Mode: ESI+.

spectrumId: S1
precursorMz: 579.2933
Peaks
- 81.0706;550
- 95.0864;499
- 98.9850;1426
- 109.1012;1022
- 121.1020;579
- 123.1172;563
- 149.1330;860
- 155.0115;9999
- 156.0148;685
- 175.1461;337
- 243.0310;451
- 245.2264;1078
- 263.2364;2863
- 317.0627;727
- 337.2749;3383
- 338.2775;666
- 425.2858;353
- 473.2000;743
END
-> Best ion formula, uncertain: C27H48O11P+. Observed at 392 s.
Assigned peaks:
81.0706: C6H9+
95.0864: C7H11+
98.9850: H4O4P+
109.1012: C8H13+
121.1020: C9H13+
123.1172: C9H15+
149.1330: C11H17+
155.0115: C3H8O5P+
243.0310: C13H7O5+
337.2749: C21H37O3+

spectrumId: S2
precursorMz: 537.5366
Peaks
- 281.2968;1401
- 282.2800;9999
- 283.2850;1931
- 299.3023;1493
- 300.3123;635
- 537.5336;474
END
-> [M+H]+ of C34H68N2O2; a weak lead is N-[2-(hexadecanoylamino)ethyl]hexadecanamide, CCCCCCCCCCCCCCCC(=O)NCCNC(=O)CCCCCCCCCCCCCCC or something close to it. Class: Fatty Acyls. Observed at 724 s.
Assigned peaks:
281.2968: C18H37N2+
282.2800: C18H36NO+
537.5336: precursor
Chance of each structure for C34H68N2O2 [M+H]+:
N-[2-(hexadecanoylamino)ethyl]hexadecanamide, CCCCCCCCCCCCCCCC(=O)NCCNC(=O)CCCCCCCCCCCCCCC, p=0.68
not listed, p=0.32

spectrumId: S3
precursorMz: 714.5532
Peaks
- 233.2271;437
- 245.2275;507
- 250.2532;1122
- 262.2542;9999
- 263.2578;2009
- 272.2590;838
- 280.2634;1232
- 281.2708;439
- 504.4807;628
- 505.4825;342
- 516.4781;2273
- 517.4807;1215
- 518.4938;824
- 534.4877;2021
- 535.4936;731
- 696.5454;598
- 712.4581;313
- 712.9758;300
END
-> Tentatively the lipid HexCer 34:2;O3 (C40H75NO9, [M+H]+). Observed at 593 s.
Assigned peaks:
233.2271: C17H29+
245.2275: C18H29+
250.2532: C17H32N+
262.2542: C18H32N+
272.2590: C16H34NO2+
504.4807: C33H62NO2+
517.4807: C38H61+
518.4938: C34H64NO2+
696.5454: C40H74NO8+ (H2O lost)

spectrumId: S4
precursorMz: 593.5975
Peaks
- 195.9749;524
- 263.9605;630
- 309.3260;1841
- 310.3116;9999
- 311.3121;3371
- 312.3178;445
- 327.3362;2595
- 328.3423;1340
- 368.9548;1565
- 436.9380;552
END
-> [M+H]+ of C38H76N2O2; probably CCCCCCCCCCCCCCCCCC(=O)NCCNC(=O)CCCCCCCCCCCCCCCCC or a near isomer. Observed at 711 s.

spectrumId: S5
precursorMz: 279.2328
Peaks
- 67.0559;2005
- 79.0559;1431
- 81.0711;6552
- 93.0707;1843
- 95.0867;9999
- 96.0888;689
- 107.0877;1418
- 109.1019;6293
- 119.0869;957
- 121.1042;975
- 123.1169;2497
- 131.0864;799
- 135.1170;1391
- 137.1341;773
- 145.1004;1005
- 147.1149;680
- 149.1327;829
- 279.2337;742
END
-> Likely the lipid FA 18:3 (C18H30O2, [M+H]+). Observed at 490 s.
Assigned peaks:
81.0711: C6H9+
93.0707: C7H9+
95.0867: C7H11+
109.1019: C8H13+
119.0869: C9H11+
123.1169: C9H15+
131.0864: C10H11+
135.1170: C10H15+
137.1341: C10H17+
149.1327: C11H17+
279.2337: precursor

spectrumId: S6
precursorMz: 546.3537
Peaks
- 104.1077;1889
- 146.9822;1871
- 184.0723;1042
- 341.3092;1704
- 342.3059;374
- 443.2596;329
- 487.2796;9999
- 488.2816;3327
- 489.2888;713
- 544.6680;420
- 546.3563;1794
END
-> Composition C26H54NNaO7P+; not identified further. This ion alone may not settle the call. Observed at 460 s.

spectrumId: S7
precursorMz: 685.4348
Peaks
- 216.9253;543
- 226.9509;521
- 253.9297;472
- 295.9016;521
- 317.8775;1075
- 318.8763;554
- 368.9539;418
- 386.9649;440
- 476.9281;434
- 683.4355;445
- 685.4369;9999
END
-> Best ion formula, uncertain: C42H63NaO4P+. This ion alone may not settle the call. Observed at 701 s.

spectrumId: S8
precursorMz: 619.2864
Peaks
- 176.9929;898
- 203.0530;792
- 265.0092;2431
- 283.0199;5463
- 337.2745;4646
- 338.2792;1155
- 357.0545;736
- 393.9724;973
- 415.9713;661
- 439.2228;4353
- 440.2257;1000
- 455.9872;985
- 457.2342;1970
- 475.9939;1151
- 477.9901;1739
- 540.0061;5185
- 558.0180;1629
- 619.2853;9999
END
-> Likely the lipid LPI 18:2 (C27H49O12P, [M+Na]+). Observed at 391 s.
Assigned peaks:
176.9929: C3H7NaO5P+
203.0530: C6H12NaO6+
265.0092: C6H11NaO8P+
283.0199: C6H13NaO9P+
439.2228: C21H37NaO6P+
457.2342: C21H39NaO7P+
619.2853: precursor

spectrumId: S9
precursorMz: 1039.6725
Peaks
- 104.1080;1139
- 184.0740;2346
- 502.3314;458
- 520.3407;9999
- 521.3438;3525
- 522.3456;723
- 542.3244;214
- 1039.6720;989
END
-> Best ion formula, uncertain: C52H101N2O14P2+. A better scan would help confirm this. Much of the strong signal is not assigned to this ion. Observed at 410 s.

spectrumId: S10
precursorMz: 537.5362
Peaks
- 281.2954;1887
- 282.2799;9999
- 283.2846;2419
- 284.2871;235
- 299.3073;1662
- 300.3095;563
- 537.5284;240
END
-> [M+H]+ of C34H68N2O2; a weak lead is N-[2-(hexadecanoylamino)ethyl]hexadecanamide, CCCCCCCCCCCCCCCC(=O)NCCNC(=O)CCCCCCCCCCCCCCC or something close to it. Observed at 716 s.
Assigned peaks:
281.2954: C18H37N2+
282.2799: C18H36NO+
299.3073: C18H39N2O+
Chance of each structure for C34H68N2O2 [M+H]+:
N-[2-(hexadecanoylamino)ethyl]hexadecanamide, CCCCCCCCCCCCCCCC(=O)NCCNC(=O)CCCCCCCCCCCCCCC, p=0.68
not listed, p=0.32

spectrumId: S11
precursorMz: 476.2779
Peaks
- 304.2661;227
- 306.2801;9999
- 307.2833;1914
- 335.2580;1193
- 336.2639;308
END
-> Likely the lipid LPE 18:3 (C23H42NO7P, [M+H]+). Observed at 388 s.
Assigned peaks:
306.2801: C20H36NO+

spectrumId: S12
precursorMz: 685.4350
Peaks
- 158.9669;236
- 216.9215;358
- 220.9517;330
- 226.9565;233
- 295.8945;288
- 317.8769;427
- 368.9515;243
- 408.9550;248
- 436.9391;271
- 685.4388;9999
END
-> Composition C42H63NaO4P+; not identified further. This ion alone may not settle the call. Observed at 702 s.

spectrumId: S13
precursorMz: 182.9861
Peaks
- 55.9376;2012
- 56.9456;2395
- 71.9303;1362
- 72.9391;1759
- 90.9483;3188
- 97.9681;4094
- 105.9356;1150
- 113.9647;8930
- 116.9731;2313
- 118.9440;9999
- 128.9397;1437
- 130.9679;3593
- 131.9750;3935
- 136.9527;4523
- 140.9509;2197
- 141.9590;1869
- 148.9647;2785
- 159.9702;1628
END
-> Reads as inorganic or metal-containing ion. Observed at 807 s.

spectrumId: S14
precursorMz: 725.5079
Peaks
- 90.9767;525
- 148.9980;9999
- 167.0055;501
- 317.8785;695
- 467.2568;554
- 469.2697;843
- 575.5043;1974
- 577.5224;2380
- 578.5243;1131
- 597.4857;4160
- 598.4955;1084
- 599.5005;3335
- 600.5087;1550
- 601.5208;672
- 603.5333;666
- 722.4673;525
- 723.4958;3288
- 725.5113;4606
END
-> Ion C39H75NaO8P+, likely [M+Na]+ of C39H75O8P; structure open. Class: Glycerophospholipids. Observed at 650 s.
Assigned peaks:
148.9980: C2H7NaO4P+
467.2568: C23H41NaO6P+
469.2697: C23H43NaO6P+
601.5208: C37H70NaO4+
603.5333: C37H72NaO4+
725.5113: precursor
Chance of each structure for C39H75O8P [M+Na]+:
1-palmitoyl-2-oleoyl-glycero-3-phosphoethanol, CCCCCCCCC=CCCCCCCCC(=O)OC(COC(=O)CCCCCCCCCCCCCCC)COP(=O)(O)OCC, p=0.30
CCCCCCCCC=CCCCCCCCC(=O)OCC(COP(=O)(O)OCC)OC(=O)CCCCCCCCCCCCCCC, p=0.11
not listed, p=0.59

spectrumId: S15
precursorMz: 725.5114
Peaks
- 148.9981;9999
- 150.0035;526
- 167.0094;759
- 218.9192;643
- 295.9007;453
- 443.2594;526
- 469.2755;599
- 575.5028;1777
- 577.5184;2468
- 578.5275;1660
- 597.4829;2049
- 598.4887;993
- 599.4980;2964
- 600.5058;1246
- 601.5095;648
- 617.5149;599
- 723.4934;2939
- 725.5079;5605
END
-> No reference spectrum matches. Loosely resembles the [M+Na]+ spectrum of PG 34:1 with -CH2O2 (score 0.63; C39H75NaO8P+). Formula: undetermined. Observed at 656 s.

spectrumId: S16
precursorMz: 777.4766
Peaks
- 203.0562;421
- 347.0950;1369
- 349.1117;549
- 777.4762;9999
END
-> Best ion formula, uncertain: C41H70NaO12+. A better scan would help confirm this. Observed at 561 s.
Assigned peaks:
203.0562: C8H11O6+
347.0950: C21H15O5+
349.1117: C12H22NaO10+
777.4762: precursor

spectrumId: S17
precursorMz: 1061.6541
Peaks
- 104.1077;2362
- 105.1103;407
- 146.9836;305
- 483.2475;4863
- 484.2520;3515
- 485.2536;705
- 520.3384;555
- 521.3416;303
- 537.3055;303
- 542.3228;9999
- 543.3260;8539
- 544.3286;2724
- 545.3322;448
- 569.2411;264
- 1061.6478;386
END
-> Best ion formula, uncertain: C52H100N2NaO14P2+. Much of the strong signal is not assigned to this ion. Observed at 410 s.

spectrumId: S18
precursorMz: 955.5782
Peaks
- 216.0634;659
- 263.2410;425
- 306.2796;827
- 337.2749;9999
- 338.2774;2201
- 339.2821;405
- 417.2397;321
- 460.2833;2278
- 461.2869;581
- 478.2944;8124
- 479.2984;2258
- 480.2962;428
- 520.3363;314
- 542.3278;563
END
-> Best ion formula, uncertain: C46H89N2O14P2+. Observed at 407 s.
Assigned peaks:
216.0634: C5H15NO6P+
306.2796: C20H36NO+
337.2749: C21H37O3+
460.2833: C23H43NO6P+
478.2944: C23H45NO7P+
542.3278: C28H49NO7P+

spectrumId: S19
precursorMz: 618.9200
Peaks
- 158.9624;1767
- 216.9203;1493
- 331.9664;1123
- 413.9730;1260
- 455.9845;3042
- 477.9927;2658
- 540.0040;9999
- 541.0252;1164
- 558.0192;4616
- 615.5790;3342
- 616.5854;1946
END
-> Reads as inorganic or metal-containing ion. A better scan would help confirm this. Observed at 740 s.

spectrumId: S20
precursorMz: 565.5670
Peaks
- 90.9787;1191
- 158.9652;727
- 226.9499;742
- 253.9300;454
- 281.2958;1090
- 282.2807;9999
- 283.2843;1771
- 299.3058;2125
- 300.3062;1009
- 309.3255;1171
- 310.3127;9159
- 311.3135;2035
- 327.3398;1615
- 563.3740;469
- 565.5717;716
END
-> [M+H]+ of C36H72N2O2; probably N-[2-(hexadecanoylamino)ethyl]octadecanamide, CCCCCCCCCCCCCCCCCC(=O)NCCNC(=O)CCCCCCCCCCCCCCC or a near isomer. Observed at 785 s.
Assigned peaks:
281.2958: C18H37N2+
282.2807: C18H36NO+
310.3127: C20H40NO+
327.3398: C20H43N2O+
565.5717: precursor
Chance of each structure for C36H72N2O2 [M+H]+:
N-[2-(hexadecanoylamino)ethyl]octadecanamide, CCCCCCCCCCCCCCCCCC(=O)NCCNC(=O)CCCCCCCCCCCCCCC, p=0.73
not listed, p=0.27

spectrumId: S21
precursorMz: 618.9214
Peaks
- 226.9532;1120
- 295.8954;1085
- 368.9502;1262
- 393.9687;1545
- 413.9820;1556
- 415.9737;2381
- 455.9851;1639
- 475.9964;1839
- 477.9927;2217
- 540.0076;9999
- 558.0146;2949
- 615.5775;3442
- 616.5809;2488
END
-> Reads as inorganic or metal-containing ion. A better scan would help confirm this. Observed at 744 s.

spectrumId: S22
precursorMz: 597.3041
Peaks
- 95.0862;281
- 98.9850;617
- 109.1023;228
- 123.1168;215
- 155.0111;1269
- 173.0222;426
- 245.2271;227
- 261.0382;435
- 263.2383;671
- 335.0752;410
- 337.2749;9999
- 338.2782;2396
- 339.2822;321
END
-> Tentatively the lipid LPI 18:2 (C27H49O12P, [M+H]+). Observed at 390 s.
Assigned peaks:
98.9850: H4O4P+
155.0111: C3H8O5P+
173.0222: C3H10O6P+
261.0382: C6H14O9P+
263.2383: C18H31O+
335.0752: C9H20O11P+
337.2749: C21H37O3+

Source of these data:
Species: Solanum lycopersicum
Mass spectrometer: maXis
Extract: ethanol-water (19:1)
Organic: no
Method: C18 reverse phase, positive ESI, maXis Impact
Material: tomato fruit
Strain: tomato
Setting: Grocery Store
Treatment: canned
Title: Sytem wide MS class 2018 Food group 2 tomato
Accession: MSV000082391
